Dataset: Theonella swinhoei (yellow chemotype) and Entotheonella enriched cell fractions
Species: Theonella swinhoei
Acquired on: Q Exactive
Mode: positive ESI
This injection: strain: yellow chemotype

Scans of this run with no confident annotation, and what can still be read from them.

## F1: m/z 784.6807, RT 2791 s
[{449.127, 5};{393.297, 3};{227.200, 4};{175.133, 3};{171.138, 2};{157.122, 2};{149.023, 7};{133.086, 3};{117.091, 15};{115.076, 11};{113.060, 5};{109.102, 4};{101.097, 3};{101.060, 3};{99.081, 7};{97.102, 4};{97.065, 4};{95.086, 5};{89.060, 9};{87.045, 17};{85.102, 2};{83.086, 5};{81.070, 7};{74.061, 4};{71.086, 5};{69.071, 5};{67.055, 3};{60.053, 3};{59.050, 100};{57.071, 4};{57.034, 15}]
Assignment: Low-mass fragments fit 89.060 C4H9O2+, 87.045 C4H7O2+, 81.070 C6H9+, 59.050 C3H7O+, 57.034 C3H5O+. No confident formula. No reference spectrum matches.

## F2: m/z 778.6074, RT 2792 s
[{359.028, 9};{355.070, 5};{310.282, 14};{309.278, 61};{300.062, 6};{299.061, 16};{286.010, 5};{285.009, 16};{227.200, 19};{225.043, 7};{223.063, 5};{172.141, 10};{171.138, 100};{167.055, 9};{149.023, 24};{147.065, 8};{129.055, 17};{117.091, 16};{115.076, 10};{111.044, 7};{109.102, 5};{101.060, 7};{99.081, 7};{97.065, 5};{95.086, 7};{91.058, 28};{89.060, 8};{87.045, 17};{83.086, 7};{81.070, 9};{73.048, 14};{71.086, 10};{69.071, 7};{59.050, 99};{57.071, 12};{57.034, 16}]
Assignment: Low-mass fragments fit 87.045 C4H7O2+, 71.086 C5H11+, 59.050 C3H7O+, 57.071 C4H9+, 57.034 C3H5O+. No confident formula. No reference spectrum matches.

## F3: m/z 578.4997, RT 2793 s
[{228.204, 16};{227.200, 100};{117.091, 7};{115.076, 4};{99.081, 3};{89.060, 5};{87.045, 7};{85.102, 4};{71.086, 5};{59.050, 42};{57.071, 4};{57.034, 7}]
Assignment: Low-mass fragments fit 89.060 C4H9O2+, 87.045 C4H7O2+, 59.050 C3H7O+, 57.034 C3H5O+. Formula candidates: C32H68NO7+ (87% of fragment height). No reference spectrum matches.

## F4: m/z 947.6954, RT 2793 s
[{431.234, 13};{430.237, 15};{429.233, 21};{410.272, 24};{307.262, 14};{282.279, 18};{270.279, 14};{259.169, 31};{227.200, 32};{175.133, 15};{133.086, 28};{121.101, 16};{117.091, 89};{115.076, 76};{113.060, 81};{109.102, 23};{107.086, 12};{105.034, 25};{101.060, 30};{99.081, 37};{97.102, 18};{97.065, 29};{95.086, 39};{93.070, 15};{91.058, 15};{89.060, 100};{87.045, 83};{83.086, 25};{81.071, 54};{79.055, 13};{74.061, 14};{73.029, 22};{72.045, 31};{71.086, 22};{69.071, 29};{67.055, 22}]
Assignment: Low-mass fragments fit 89.060 C4H9O2+, 87.045 C4H7O2+, 81.071 C6H9+, 72.045 C3H6NO+, 69.071 C5H9+. Possible markers: 89.060 (polyethylene glycol unit). No confident formula. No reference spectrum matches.

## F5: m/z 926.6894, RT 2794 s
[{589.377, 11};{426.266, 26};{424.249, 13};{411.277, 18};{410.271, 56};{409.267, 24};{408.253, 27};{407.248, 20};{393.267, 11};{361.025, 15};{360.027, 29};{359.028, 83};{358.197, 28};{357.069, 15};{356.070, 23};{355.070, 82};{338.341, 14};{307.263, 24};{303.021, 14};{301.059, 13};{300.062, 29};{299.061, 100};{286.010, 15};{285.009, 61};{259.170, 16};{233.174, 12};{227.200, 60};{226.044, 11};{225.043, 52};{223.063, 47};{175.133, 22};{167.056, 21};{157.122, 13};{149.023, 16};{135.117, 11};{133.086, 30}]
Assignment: Reads as siloxane background ion.

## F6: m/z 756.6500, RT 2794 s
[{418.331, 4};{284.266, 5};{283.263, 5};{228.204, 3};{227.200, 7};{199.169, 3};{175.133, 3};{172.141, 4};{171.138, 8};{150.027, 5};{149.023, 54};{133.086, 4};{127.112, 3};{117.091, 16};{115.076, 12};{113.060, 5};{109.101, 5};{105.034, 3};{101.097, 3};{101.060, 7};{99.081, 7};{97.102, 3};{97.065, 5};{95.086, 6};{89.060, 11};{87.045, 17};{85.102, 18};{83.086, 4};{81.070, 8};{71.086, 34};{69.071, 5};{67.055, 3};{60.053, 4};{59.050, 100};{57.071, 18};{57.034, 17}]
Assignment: Low-mass fragments fit 87.045 C4H7O2+, 85.102 C6H13+, 71.086 C5H11+, 59.050 C3H7O+, 57.071 C4H9+. No confident formula. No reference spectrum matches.

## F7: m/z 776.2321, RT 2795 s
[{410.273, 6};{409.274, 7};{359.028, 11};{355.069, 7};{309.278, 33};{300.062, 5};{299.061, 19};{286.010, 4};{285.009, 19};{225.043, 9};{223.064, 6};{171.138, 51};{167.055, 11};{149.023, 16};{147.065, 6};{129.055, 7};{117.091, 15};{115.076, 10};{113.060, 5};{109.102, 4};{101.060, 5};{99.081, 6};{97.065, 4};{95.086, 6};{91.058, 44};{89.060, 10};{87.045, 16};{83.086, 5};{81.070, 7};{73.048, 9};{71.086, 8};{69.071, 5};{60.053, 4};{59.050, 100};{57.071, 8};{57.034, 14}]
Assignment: Low-mass fragments fit 89.060 C4H9O2+, 87.045 C4H7O2+, 71.086 C5H11+, 59.050 C3H7O+, 57.034 C3H5O+. No confident formula. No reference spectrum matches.

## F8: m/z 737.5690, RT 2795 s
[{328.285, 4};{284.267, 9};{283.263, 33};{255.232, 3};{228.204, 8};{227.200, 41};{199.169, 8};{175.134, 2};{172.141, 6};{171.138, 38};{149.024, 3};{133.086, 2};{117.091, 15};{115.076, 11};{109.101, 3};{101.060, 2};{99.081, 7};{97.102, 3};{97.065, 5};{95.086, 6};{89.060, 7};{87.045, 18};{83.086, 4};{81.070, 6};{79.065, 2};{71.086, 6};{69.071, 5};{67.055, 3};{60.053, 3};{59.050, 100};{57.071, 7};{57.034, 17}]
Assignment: Low-mass fragments fit 89.060 C4H9O2+, 87.045 C4H7O2+, 59.050 C3H7O+, 57.071 C4H9+, 57.034 C3H5O+. Formula candidates: C40H82O9P+ (93% of fragment height); C47H77O6+ (89% of fragment height). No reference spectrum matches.

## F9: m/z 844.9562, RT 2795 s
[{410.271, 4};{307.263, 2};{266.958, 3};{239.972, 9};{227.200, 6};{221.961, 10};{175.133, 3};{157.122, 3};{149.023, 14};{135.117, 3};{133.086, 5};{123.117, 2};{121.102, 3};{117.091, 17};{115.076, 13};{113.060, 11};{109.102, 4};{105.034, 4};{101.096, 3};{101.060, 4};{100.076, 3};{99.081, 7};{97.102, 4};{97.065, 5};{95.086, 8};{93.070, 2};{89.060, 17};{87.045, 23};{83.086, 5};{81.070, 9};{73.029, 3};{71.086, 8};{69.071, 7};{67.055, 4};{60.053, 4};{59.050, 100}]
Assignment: Low-mass fragments fit 89.060 C4H9O2+, 87.045 C4H7O2+, 81.070 C6H9+, 71.086 C5H11+, 59.050 C3H7O+. Possible markers: 89.060 (polyethylene glycol unit). No confident formula. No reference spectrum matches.

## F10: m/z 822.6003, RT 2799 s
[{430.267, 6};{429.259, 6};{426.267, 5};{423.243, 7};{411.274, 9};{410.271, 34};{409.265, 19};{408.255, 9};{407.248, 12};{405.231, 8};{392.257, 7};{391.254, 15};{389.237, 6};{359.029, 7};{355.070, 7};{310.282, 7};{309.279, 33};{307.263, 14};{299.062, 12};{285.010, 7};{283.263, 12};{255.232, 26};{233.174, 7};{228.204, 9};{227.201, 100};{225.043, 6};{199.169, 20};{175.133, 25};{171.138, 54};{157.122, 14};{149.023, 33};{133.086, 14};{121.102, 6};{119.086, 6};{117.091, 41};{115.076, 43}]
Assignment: Assigned ions: 227.201 C14H27O2+, 171.138 C10H19O2+, 115.076 C6H11O2+. Best ion formula, uncertain: C47H85NO8P+.

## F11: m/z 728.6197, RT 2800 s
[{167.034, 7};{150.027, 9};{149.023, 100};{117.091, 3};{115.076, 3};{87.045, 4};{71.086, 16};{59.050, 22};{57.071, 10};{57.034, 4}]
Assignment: Low-mass fragments fit 71.086 C5H11+, 59.050 C3H7O+, 57.071 C4H9+. No confident formula. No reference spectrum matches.

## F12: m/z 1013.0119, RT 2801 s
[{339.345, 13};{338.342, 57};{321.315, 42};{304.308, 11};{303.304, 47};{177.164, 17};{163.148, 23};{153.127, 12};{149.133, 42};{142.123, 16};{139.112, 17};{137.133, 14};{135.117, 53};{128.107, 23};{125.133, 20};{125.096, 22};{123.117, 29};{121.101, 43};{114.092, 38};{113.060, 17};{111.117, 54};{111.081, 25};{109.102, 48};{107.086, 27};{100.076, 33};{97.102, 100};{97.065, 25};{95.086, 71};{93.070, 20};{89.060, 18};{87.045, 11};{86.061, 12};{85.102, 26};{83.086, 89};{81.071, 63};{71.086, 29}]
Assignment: Low-mass fragments fit 111.117 C8H15+, 97.102 C7H13+, 83.086 C6H11+, 81.071 C6H9+, 71.086 C5H11+. No confident formula. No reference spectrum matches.

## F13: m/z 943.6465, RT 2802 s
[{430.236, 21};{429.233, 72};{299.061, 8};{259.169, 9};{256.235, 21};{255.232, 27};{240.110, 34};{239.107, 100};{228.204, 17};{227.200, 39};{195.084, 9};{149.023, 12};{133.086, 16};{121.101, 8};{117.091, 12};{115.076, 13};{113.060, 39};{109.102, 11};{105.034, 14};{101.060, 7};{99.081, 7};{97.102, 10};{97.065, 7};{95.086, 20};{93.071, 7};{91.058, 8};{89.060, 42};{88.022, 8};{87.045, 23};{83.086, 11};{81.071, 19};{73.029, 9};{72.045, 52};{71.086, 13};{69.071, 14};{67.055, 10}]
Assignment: Low-mass fragments fit 89.060 C4H9O2+, 87.045 C4H7O2+, 81.071 C6H9+, 72.045 C3H6NO+, 69.071 C5H9+. Possible markers: 89.060 (polyethylene glycol unit). No confident formula. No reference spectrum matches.

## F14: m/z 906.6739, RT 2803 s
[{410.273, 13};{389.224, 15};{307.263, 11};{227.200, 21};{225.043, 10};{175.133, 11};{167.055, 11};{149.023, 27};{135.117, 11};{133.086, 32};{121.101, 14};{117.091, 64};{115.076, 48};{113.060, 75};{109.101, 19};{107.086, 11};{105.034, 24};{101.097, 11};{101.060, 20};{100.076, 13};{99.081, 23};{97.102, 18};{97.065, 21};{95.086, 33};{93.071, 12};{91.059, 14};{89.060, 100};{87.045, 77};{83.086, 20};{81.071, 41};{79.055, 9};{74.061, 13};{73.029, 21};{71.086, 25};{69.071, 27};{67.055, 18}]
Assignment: Low-mass fragments fit 89.060 C4H9O2+, 87.045 C4H7O2+, 81.071 C6H9+, 71.086 C5H11+, 69.071 C5H9+. Possible markers: 89.060 (polyethylene glycol unit). No confident formula. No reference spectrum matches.

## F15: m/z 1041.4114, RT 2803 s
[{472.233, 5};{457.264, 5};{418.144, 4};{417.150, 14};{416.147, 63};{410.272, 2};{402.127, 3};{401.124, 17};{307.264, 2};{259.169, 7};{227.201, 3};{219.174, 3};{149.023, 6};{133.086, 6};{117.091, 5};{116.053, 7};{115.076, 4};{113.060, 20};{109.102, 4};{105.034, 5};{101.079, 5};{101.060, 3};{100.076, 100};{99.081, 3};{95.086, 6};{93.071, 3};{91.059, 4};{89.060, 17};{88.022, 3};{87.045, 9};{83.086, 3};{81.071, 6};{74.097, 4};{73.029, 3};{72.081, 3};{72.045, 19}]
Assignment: Low-mass fragments fit 89.060 C4H9O2+, 87.045 C4H7O2+, 81.071 C6H9+, 72.045 C3H6NO+. Possible markers: 89.060 (polyethylene glycol unit). No confident formula. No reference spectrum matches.
